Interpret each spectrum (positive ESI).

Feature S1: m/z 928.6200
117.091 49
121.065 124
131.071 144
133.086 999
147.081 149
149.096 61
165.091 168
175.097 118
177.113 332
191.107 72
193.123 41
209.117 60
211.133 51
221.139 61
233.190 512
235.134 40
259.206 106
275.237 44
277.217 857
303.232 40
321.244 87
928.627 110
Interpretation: Tentatively CCCCCCCCc1ccc(OCCOCCOCCOCCOCCOCCOCCOCCOCCOCCOCCOCCOCCOCCOCCOCCO)cc1 or a related isomer (C46H86O17, [M+NH4]+). It comes off at 5.4 min.
Chance of each structure for C46H86O17 [M+NH4]+: CC(C)(C)CC(C)(C)c1ccc(OCCOCCOCCOCCOCCOCCOCCOCCOCCOCCOCCOCCOCCOCCOCCOCCO)cc1 (0.27); CCCCCCCCc1ccc(OCCOCCOCCOCCOCCOCCOCCOCCOCCOCCOCCOCCOCCOCCOCCOCCO)cc1 (0.13); something else (0.60)
Assigned peaks: 928.627 C46H90NO17+ precursor; 321.244 C20H33O3+; 303.232 C20H31O2+; 277.217 C18H29O2+; 275.237 C19H31O+; 259.206 C18H27O+; 235.134 C14H19O3+; 233.190 C16H25O+; 221.139 C10H21O5+; 211.133 C12H19O3+; 209.117 C12H17O3+; 193.123 C12H17O2+; 191.107 C12H15O2+; 177.113 C8H17O4+; 175.097 C8H15O4+; 165.091 C10H13O2+; 149.096 C10H13O+; 147.081 C10H11O+; 133.086 C6H13O3+; 131.071 C6H11O3+; 121.065 C8H9O+; 117.091 C6H13O2+

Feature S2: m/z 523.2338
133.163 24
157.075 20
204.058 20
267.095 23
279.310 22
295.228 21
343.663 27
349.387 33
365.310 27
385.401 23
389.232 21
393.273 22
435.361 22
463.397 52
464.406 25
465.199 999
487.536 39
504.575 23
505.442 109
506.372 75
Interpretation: No annotation. It comes off at 4.5 min.

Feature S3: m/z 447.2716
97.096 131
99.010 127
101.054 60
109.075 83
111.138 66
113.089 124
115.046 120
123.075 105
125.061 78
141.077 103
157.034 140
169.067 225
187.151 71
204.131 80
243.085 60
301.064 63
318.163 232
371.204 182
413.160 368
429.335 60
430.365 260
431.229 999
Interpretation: Fragments with one fitting formula: 141.077 C5H9N4O+, 109.075 C6H9N2+. It comes off at 0.3 min.

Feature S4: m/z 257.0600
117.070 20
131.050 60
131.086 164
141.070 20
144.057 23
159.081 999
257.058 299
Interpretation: Ion formula probably C11H14O5P+. It comes off at 3.0 min.
Assigned peaks: 257.058 C11H14O5P+ precursor; 159.081 C11H11O+ (H3PO4 lost); 131.086 C10H11+; 131.050 C9H7O+

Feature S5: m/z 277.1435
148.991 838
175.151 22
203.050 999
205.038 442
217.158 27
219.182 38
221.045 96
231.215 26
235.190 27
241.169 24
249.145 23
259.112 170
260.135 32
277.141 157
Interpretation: Ion formula C16H21O4+; adduct and structure open. A better scan would help confirm this. Some main peaks are unassigned, so the spectrum may be mixed. It comes off at 3.9 min.

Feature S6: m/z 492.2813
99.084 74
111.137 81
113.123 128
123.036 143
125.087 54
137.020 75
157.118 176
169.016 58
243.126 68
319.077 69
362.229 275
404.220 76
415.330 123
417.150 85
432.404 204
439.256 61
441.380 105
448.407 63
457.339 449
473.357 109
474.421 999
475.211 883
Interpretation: Ion formula probably C23H42NO10+. A better scan would help confirm this. Some main peaks are unassigned, so the spectrum may be mixed. It comes off at 0.5 min.

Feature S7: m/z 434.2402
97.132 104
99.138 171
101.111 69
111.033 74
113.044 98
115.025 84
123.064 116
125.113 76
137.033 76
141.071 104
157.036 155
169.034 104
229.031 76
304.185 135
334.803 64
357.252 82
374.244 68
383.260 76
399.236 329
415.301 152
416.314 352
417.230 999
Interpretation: Ion formula probably C20H36NO9+. A better scan would help confirm this. Some main peaks are unassigned, so the spectrum may be mixed. It comes off at 3.7 min.

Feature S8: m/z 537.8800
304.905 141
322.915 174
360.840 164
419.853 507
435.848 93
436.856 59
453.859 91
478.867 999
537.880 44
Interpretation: Reads as inorganic or metal-containing ion. It comes off at 7.1 min.

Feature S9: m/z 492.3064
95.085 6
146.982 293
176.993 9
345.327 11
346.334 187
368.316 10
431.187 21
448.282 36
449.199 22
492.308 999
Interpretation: Formula candidates: C22H48NNaO7P+ (85% of fragment height). It comes off at 7.8 min.

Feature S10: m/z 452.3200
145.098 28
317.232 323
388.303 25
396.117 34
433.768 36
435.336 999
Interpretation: Ion formula C22H46NO8+; adduct and structure open. A better scan would help confirm this. Some main peaks are unassigned, so the spectrum may be mixed. It comes off at 5.1 min.

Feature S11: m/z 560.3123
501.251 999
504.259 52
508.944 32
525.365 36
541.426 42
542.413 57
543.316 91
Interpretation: Ion formula C26H52KNO7P+; adduct and structure open. A better scan would help confirm this. Some main peaks are unassigned, so the spectrum may be mixed. It comes off at 7.9 min.

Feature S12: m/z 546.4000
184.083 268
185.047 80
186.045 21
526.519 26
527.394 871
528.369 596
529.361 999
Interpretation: Ion formula C29H56NO8+; adduct and structure open. A better scan would help confirm this. It comes off at 6.7 min.

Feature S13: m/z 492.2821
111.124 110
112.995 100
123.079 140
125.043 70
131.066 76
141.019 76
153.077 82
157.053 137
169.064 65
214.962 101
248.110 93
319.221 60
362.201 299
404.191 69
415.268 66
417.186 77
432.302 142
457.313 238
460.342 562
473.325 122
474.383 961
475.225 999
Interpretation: Ion formula probably C23H42NO10+. A better scan would help confirm this. It comes off at 3.2 min.

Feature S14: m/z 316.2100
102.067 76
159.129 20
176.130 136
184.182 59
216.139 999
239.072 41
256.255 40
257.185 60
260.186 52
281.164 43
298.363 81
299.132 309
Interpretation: Ion formula probably C16H30NO5+. A better scan would help confirm this. It comes off at 3.1 min.
Assigned peaks: 260.186 C13H26NO4+ (C3H4O lost); 216.139 C14H18NO+

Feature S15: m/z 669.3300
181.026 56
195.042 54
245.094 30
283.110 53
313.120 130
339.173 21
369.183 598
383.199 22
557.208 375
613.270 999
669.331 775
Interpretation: Formula candidates: C41H46N2NaO5+ (100% of fragment height). Neutral losses: C4H8 to 613.270. It comes off at 9.0 min.

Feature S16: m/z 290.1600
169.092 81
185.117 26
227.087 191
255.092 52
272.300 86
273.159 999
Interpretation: Ion formula C13H24NO6+; adduct and structure open. A better scan would help confirm this. It comes off at 1.0 min.

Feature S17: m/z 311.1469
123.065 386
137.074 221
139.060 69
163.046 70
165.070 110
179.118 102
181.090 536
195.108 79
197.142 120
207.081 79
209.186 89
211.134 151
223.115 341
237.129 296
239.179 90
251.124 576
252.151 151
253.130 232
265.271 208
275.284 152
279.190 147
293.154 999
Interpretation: Ion formula probably C14H24NaO6+. A better scan would help confirm this. It comes off at 2.8 min.

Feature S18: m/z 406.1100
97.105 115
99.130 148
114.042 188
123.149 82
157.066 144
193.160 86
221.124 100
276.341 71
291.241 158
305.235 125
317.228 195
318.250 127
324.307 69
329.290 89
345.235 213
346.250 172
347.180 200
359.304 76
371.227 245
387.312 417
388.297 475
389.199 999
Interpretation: Unassigned. It comes off at 2.5 min.

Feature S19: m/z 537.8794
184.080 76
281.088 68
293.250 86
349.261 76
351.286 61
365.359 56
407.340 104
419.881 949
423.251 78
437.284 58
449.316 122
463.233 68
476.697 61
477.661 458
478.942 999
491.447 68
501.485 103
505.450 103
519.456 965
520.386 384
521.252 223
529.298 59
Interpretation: Reads as inorganic or metal-containing ion. A better scan would help confirm this. It comes off at 8.7 min.

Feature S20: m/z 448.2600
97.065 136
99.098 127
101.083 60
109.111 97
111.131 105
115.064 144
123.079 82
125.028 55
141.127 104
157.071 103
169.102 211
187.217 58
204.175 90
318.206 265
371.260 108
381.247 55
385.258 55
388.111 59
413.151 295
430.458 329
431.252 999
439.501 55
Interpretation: Fragments with one fitting formula: 169.102 C13H13+, 97.065 C6H9O+. It comes off at 1.3 min.

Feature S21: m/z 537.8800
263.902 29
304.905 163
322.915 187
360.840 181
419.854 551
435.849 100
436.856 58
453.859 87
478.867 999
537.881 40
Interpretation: Reads as inorganic or metal-containing ion. It comes off at 9.9 min.

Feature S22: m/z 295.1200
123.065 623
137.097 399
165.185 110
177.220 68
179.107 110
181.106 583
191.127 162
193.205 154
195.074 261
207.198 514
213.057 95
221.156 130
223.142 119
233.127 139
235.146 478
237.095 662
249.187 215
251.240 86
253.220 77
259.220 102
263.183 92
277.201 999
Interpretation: Fragments with one fitting formula: 137.097 C9H13O+. It comes off at 2.7 min.

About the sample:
MS platform: LTQ Velos ETD
This injection: run type: pooled QC; method: LC-MS/MS lipidomics positive mode
Dataset: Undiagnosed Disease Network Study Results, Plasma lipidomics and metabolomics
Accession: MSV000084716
